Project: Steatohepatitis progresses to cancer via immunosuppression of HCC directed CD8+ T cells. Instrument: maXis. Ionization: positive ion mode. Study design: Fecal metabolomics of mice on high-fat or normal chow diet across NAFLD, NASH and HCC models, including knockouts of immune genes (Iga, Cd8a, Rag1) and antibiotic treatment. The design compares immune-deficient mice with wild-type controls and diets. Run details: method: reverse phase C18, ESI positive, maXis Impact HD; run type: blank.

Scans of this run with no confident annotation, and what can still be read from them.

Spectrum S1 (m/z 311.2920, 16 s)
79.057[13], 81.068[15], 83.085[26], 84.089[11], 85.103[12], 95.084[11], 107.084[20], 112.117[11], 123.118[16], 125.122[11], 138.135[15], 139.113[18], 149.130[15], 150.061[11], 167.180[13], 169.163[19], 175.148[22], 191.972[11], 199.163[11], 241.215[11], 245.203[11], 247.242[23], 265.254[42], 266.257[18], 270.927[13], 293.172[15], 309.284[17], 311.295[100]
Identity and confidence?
The ion is C20H39O2+. A better scan would help confirm this.

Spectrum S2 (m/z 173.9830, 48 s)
83.023[4] (C3H3N2O+), 106.967[3] (CH2ClFNaO+), 111.984[4], 115.034[4], 118.997[3], 129.991[7], 131.063[4], 131.915[4], 132.957[28], 133.966[5], 137.098[4], 140.950[3], 142.953[5], 146.981[3], 148.971[3], 149.935[5], 150.014[3], 150.971[14], 151.978[3], 154.970[3], 155.073[3], 155.973[61] (C3HClFN3Na+), 156.080[3], 156.947[3], 164.984[4], 168.975[7], 170.962[6], 173.983[100] (precursor)
Annotation?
Best ion formula, uncertain: C3H3ClFN3NaO+. A better scan would help confirm this. (p = 0.65)

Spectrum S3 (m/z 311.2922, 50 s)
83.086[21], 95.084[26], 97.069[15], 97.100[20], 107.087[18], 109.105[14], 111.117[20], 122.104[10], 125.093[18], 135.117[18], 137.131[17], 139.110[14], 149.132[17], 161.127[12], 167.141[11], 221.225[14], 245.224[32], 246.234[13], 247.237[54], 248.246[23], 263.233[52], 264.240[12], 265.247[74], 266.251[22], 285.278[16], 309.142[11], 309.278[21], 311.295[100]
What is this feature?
The ion is C20H39O2+. A better scan would help confirm this. Much of the strong signal is not assigned to this ion.

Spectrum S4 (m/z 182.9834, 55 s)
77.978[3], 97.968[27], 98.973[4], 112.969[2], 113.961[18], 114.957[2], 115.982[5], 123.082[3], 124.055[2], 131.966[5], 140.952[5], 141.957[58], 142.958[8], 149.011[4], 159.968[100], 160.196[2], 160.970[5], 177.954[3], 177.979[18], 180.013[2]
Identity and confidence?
Likely inorganic or metal-containing ion. (p = 0.80)

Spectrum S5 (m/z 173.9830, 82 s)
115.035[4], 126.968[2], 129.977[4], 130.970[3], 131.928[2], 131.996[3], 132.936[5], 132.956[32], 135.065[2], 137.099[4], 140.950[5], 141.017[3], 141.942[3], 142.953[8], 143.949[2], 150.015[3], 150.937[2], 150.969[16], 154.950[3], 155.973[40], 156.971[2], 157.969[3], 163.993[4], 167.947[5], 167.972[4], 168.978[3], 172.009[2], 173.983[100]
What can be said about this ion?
Likely inorganic or metal-containing ion. A better scan would help confirm this. (p = 0.78)

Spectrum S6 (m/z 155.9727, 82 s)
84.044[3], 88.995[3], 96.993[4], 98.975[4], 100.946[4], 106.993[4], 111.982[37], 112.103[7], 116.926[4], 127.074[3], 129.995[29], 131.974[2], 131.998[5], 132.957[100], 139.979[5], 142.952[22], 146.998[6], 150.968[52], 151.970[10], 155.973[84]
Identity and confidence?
Likely inorganic or metal-containing ion. (p = 0.80)

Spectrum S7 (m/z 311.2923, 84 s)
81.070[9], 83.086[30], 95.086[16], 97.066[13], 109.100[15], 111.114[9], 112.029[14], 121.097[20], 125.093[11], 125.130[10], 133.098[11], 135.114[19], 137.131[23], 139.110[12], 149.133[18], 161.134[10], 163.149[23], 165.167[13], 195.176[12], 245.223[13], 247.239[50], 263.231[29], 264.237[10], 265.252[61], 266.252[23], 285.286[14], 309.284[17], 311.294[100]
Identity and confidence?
Likely formula C20H38O2 ([M+H]+, ion C20H39O2+).

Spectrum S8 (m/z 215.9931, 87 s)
97.967[5] (CHNNaOS+), 102.969[5], 128.981[5], 129.995[7] (C4H4NO2S+), 131.950[5], 132.935[5], 132.957[52] (CH2NaO4S+), 133.926[6], 142.955[26], 149.007[5], 150.967[46] (CH4NaO5S+), 155.972[41] (C3H3NNaO3S+), 156.978[11], 158.009[4], 168.980[4], 172.981[4], 173.959[8], 173.983[100] (C3H5NNaO4S+), 174.978[14], 177.001[10], 191.969[62], 192.130[17], 192.978[15], 193.131[19], 197.128[5], 202.143[14], 206.122[7], 209.979[53]
What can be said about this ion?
Best ion formula, uncertain: C5H7NNaO5S+. (p = 0.51)

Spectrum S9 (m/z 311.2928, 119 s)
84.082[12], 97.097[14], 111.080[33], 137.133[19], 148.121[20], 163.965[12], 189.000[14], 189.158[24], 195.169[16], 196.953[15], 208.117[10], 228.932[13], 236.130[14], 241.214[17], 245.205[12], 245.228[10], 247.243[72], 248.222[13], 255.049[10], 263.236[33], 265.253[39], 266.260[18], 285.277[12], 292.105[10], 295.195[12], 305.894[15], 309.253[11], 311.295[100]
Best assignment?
Unassigned.

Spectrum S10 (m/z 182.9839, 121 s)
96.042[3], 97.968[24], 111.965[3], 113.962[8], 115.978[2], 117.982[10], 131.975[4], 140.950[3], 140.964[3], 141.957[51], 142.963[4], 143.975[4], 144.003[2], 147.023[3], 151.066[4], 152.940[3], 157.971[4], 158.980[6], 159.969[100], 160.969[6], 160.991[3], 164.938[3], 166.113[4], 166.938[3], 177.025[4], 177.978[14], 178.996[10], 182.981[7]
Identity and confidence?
Likely inorganic or metal-containing ion. (p = 0.80)

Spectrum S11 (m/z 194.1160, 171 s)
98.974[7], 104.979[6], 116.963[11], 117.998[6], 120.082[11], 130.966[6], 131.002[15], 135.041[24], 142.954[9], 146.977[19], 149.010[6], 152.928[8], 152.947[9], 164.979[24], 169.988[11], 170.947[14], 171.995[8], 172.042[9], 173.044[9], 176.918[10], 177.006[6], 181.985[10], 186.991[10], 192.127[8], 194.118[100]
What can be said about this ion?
Best ion formula, uncertain: C11H16NO2+. A better scan would help confirm this.

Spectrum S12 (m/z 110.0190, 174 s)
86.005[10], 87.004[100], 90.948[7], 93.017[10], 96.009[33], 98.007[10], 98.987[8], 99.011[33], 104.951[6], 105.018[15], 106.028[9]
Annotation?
Reads as magnesium adduct ion (MgC2H7O2Na+). (p = 0.81)

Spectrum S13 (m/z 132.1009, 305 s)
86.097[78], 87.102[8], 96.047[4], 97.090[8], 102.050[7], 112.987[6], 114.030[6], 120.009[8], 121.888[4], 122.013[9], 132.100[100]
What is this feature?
Ranked ion formulas (unconfirmed): C6H14NO2+ (37% of fragment height).

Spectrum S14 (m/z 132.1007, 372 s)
86.097[48] (C5H12N+), 87.098[4], 88.017[6], 105.069[7], 109.030[6], 112.028[6], 129.029[7], 132.101[100] (precursor)
Best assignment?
Likely formula C6H13NO2 ([M+H]+, ion C6H14NO2+). (p = 0.88).
Structure candidates for C6H13NO2 [M+H]+, most likely first: Leucine, CC(C)CC(N)C(=O)O 0.34 | none of these 0.66

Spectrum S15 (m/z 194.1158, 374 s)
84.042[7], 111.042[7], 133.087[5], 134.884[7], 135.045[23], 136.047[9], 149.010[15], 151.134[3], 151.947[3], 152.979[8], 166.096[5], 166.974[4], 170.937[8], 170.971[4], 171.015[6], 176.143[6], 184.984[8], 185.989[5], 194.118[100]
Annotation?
Best ion formula, uncertain: C11H16NO2+. A better scan would help confirm this.

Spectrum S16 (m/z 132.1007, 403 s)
85.025[3], 86.095[51] (C5H12N+), 87.096[4], 89.960[3], 90.989[4], 97.009[4], 112.030[6], 113.917[4], 113.963[6], 114.967[4], 121.031[6], 125.959[3], 132.102[100] (precursor)
What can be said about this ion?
Best ion formula, uncertain: C6H14NO2+. (p = 0.79).
Structure candidates for C6H13NO2 [M+H]+, most likely first: Leucine, CC(C)CC(N)C(=O)O 0.16 | Isoleucine, CCC(C)C(N)C(=O)O 0.05 | none of these 0.79

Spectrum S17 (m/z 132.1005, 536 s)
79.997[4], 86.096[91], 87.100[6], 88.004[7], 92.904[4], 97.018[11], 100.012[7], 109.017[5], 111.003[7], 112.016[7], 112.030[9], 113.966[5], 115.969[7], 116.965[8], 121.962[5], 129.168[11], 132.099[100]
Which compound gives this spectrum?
Losses from the precursor: CH2O2 to 86.096.

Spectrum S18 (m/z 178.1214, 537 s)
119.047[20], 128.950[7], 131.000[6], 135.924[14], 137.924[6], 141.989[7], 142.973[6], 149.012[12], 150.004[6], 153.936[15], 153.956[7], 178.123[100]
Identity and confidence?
Best ion formula, uncertain: C11H16NO+. A better scan would help confirm this.

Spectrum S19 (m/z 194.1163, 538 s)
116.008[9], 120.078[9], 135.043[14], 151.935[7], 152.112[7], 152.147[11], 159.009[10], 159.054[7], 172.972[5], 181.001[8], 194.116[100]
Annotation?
Best ion formula, uncertain: C11H16NO2+. A better scan would help confirm this.
